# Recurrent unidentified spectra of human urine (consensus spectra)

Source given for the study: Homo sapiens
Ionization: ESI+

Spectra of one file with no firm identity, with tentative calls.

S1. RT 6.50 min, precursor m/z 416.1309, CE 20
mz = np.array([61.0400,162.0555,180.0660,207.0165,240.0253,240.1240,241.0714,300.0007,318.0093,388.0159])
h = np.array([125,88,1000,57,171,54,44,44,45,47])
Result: Ranked ion formulas (unconfirmed): C16H22N3O10+, score 0.18.

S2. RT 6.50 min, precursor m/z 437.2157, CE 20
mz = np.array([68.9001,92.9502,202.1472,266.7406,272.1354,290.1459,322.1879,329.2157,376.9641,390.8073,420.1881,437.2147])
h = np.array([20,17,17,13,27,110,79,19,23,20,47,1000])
label = ["","","C13H18N2+•","","C10H18N5O4+ loss of C9H11NO2","C10H20N5O5+ loss of C9H9NO","C15H24N5O3+ loss of C4H5NO3","","","","C19H26N5O6+ loss of NH3","precursor"]
Result: C19H29N6O6+; most likely C19H28N6O6 as [M+H]+. No structure assigned. A better scan would help confirm this.
Candidates for C19H28N6O6 [M+H]+, with the chance of each: phenylalanylaspartylarginine, NC(N)=NCCCC(NC(=O)C(CC(=O)O)NC(=O)C(N)Cc1ccccc1)C(=O)O, p=0.23; Asp-Phe-Arg, NC(N)=NCCCC(NC(=O)C(Cc1ccccc1)NC(=O)C(N)CC(=O)O)C(=O)O, p=0.11; Asp-Arg-Phe, NC(N)=NCCCC(NC(=O)C(N)CC(=O)O)C(=O)NC(Cc1ccccc1)C(=O)O, p=0.07; Phe-Arg-Asp, NC(N)=NCCCC(NC(=O)C(N)Cc1ccccc1)C(=O)NC(CC(=O)O)C(=O)O, p=0.03; not listed, p=0.56

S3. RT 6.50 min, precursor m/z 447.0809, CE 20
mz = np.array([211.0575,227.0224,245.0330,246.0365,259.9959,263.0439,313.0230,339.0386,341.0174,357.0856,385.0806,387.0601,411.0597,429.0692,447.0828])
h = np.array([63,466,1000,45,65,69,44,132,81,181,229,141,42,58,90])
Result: Ranked ion formulas (unconfirmed): C16H20N2O11P+, score 0.09. Precursor loses C2H4O2 to 387.0601.

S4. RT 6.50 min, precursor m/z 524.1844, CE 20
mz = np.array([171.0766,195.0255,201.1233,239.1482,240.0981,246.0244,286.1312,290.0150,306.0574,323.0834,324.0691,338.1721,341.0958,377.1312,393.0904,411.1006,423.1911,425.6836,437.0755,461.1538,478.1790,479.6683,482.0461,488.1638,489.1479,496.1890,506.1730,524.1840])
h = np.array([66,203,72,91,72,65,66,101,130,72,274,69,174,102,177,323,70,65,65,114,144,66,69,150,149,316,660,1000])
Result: Ranked ion formulas (unconfirmed): C18H30N5O13+, score 0.13. Precursor loses H2O to 506.1730, CO to 496.1890, H2O + NH3 to 489.1479, 2 H2O to 488.1638. Low-mass fragments fit 171.0766 C7H11N2O3+.

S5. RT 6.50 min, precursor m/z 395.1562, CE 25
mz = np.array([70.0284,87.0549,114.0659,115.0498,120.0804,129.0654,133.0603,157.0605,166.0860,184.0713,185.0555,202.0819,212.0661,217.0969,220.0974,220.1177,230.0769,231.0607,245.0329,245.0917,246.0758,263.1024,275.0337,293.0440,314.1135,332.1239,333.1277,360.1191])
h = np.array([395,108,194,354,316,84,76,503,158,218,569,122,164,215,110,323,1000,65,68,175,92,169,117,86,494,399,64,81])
label = ["C3H4NO+","C3H7N2O+","C4H8N3O+","C4H7N2O2+","C8H10N+","C5H9N2O2+","C4H9N2O3+","C6H9N2O3+","C9H12NO2+","C7H10N3O3+","C7H9N2O4+","C7H12N3O4+ loss of C10H11NO3","C8H10N3O4+ loss of C9H13NO3","C12H13N2O2+ loss of C5H10N2O5","C12H14NO3+ loss of C5H9N3O4","C9H18NO5+ loss of C8H5N3O2","C8H12N3O5+ loss of C9H11NO2","C8H11N2O6+ loss of C9H12N2O","","C13H13N2O3+ loss of C4H10N2O4","C13H12NO4+ loss of C4H11N3O3","C13H15N2O4+ loss of C4H8N2O3","","","C16H16N3O4+ loss of CH7NO3","C16H18N3O5+ loss of CH5NO2","","C17H18N3O6+ loss of H2O + NH3"]
Result: C17H23N4O7+; most likely C17H22N4O7 as [M+H]+. No structure assigned.
Candidates for C17H22N4O7 [M+H]+, with the chance of each: Asp-Asn-Phe, NC(=O)CC(NC(=O)C(N)CC(=O)O)C(=O)NC(Cc1ccccc1)C(=O)O, p=0.12; Asn-Asp-Phe, NC(=O)CC(N)C(=O)NC(CC(=O)O)C(=O)NC(Cc1ccccc1)C(=O)O, p=0.08; NC(=O)CC(NC(=O)C(CO)NC=O)C(=O)NC(Cc1ccccc1)C(=O)O (in silico), p=0.05; not listed, p=0.75

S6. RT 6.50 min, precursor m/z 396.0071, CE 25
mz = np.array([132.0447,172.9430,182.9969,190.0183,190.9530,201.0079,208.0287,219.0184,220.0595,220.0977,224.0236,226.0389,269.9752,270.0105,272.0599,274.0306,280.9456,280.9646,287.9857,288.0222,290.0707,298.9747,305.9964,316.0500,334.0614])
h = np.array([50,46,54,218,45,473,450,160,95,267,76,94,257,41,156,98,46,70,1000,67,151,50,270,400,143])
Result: Precursor loses SO3 to 316.0500.

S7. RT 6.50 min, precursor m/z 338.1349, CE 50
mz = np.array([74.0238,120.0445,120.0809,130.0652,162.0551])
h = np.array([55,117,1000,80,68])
label = ["C2H4NO2+","C7H6NO+","C8H10N+","C9H8N+","C9H8NO2+ loss of C6H12N2O4"]
Result: C15H20N3O6+; most likely C15H19N3O6 as [M+H]+. No structure assigned. A better scan would help confirm this.
Candidates for C15H19N3O6 [M+H]+, with the chance of each: Asp-Phe-Gly, NC(CC(=O)O)C(=O)NC(Cc1ccccc1)C(=O)NCC(=O)O, p=0.42; not listed, p=0.58

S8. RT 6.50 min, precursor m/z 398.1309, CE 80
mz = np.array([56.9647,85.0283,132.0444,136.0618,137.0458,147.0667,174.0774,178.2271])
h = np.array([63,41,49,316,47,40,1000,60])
label = ["","C4H5O2+","C8H6NO+","C5H6N5+","C5H5N4O+","C7H7N4+","C8H8N5+",""]
Result: C15H20N5O8+; most likely C15H19N5O8 as [M+H]+. No structure assigned. Likely class: Purine nucleosides. A better scan would help confirm this.
Candidates for C15H19N5O8 [M+H]+, with the chance of each: O=C(O)CCC(Nc1ncnc2c1ncn2C1OC(CO)C(O)C1O)C(=O)O (in silico), p=0.14; CC(C(=O)O)C(Nc1ncnc2c1ncn2C1OC(CO)C(O)C1O)C(=O)O, p=0.06; not listed, p=0.80

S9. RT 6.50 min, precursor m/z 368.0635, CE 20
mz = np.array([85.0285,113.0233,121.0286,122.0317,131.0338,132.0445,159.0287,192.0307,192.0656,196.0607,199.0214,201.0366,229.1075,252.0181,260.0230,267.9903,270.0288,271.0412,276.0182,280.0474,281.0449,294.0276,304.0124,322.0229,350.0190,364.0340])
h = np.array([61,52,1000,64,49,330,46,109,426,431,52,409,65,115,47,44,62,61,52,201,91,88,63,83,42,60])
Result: Precursor loses C6H8O6 to 192.0307. Low-mass fragments fit 113.0233 C5H5O3+, 85.0285 C4H5O2+.

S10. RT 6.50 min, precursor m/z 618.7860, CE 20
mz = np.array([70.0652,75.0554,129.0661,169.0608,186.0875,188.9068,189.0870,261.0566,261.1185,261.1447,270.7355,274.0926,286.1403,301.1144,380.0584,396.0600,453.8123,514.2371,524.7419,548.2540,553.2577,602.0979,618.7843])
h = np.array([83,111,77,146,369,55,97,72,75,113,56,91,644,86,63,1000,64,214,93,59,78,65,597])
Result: Low-mass fragments fit 169.0608 C7H9N2O3+, 129.0661 C5H9N2O2+, 75.0554 C2H7N2O+, 70.0652 C4H8N+.

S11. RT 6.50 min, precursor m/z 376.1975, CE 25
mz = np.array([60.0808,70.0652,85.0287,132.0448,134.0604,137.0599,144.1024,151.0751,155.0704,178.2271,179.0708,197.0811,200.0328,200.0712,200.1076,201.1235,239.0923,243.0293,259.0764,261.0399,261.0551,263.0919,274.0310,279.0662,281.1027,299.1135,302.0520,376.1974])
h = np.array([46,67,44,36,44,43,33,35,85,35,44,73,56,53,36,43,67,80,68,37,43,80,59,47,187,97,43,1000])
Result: Low-mass fragments fit 155.0704 C8H11O3+, 144.1024 C7H14NO2+, 137.0599 C8H9O2+, 85.0287 C4H5O2+, 70.0652 C4H8N+, 60.0808 C3H10N+. Commonly read as 85.0287 (the acylcarnitine marker), 70.0652 (proline immonium), though other structures fit.

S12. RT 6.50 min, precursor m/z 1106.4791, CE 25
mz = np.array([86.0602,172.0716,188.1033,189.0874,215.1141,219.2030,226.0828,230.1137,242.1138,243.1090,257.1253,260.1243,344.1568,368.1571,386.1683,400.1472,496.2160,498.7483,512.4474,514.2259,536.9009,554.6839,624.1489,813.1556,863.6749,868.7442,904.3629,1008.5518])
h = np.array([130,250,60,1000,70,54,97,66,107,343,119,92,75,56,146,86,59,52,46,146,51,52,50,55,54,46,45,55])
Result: Low-mass fragments fit 172.0716 C6H10N3O3+, 86.0602 C4H8NO+.

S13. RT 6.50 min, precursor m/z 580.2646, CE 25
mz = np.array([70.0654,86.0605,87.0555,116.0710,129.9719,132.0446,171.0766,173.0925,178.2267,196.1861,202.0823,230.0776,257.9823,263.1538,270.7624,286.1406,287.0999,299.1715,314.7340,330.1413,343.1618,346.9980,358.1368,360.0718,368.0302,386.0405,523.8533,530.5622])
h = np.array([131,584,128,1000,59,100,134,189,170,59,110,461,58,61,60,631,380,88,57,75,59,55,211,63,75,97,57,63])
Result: Low-mass fragments fit 173.0925 C7H13N2O3+, 171.0766 C7H11N2O3+, 116.0710 C5H10NO2+, 87.0555 C3H7N2O+, 86.0605 C4H8NO+, 70.0654 C4H8N+.

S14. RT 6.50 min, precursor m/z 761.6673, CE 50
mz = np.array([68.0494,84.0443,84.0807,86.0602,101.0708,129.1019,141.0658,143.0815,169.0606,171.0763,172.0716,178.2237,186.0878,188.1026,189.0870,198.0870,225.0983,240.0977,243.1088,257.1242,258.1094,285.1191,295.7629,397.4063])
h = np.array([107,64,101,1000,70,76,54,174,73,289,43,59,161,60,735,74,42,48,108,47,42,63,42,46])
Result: Low-mass fragments fit 171.0763 C7H11N2O3+, 169.0606 C7H9N2O3+, 143.0815 C6H11N2O2+, 141.0658 C6H9N2O2+, 101.0708 C4H9N2O+, 86.0602 C4H8NO+, 84.0807 C5H10N+, 84.0443 C4H6NO+, 68.0494 C4H6N+.

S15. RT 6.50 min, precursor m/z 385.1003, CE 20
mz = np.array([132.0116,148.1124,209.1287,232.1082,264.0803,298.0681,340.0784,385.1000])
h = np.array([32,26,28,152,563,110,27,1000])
label = ["C4H6NO2S+","C10H14N+","C11H17N2O2+ loss of C4H4N2O2S2","C12H14N3O2+ loss of C3H7NO2S2","C12H14N3O2S+ loss of C3H7NO2S","C12H16N3O2S2+ loss of C3H5NO2","C14H18N3O3S2+ loss of CH3NO","precursor"]
Result: C15H21N4O4S2+; most likely C15H20N4O4S2 as [M+H]+. No structure assigned. Likely class: Carboxylic acids and derivatives. A better scan would help confirm this.

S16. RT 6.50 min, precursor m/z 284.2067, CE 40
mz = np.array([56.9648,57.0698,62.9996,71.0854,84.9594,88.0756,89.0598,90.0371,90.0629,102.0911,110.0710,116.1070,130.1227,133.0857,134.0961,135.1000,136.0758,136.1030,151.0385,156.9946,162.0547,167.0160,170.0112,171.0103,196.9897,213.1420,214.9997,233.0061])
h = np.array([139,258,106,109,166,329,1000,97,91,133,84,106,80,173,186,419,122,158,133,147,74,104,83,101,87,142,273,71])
label = ["","C4H9+","","C5H11+","","","C4H9O2+ loss of C8H21NO4","","","","","","","C6H13O3+ loss of C6H17NO3","","","","","","","","","","","","","",""]
Result: Tentative composition C12H30NO6+. A better scan would help confirm this.

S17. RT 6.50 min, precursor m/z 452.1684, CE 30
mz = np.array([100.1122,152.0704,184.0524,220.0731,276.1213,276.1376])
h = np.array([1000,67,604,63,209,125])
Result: Low-mass fragments fit 152.0704 C8H10NO2+, 100.1122 C6H14N+.

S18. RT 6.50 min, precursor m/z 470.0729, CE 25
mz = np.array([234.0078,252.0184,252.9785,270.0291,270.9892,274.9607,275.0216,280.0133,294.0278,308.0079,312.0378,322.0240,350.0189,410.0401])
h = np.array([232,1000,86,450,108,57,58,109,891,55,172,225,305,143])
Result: Unknown.

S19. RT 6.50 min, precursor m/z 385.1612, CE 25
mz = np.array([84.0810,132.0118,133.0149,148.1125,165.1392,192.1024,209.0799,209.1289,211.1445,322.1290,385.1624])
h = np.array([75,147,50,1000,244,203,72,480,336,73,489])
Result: Precursor loses C6H8O6 to 209.1289. Low-mass fragments fit 165.1392 C10H17N2+, 148.1125 C10H14N+, 84.0810 C5H10N+.
